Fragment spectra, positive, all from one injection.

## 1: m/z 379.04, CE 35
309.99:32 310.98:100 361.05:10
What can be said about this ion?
Likely inorganic or metal-containing ion. A better scan would help confirm this. Confidence 0.78. RT = 866 s

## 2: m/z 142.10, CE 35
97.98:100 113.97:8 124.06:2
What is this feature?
Tentative composition C6H12N3O+. A better scan would help confirm this. RT = 867 s

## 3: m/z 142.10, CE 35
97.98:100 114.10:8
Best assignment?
Tentative composition C6H12N3O+. A better scan would help confirm this. The spectrum may be mixed. RT = 869 s

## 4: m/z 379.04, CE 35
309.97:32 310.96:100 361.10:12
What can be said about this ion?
Likely inorganic or metal-containing ion. A better scan would help confirm this. Confidence 0.78. RT = 869 s

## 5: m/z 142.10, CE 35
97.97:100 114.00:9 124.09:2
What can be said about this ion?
Tentative composition C6H12N3O+. A better scan would help confirm this. RT = 871 s

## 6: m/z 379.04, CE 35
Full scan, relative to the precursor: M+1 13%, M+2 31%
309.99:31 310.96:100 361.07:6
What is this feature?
Likely inorganic or metal-containing ion. A better scan would help confirm this. Confidence 0.78. RT = 871 s

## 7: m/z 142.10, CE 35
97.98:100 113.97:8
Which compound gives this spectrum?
Tentative composition C6H12N3O+. A better scan would help confirm this. RT = 872 s

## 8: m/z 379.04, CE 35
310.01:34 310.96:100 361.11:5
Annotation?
Likely inorganic or metal-containing ion. A better scan would help confirm this. Confidence 0.78. RT = 872 s

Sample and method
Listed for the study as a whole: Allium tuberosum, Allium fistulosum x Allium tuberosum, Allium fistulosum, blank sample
Instrument: LTQ-FT (Thermo Fisher Scientific)
Sample: tissue: leaf; organism: Allium fistulosum x Allium tuberosum; cultivar: Nakamidori
Data set: Comaparaive metabolite analysis of three Allium species
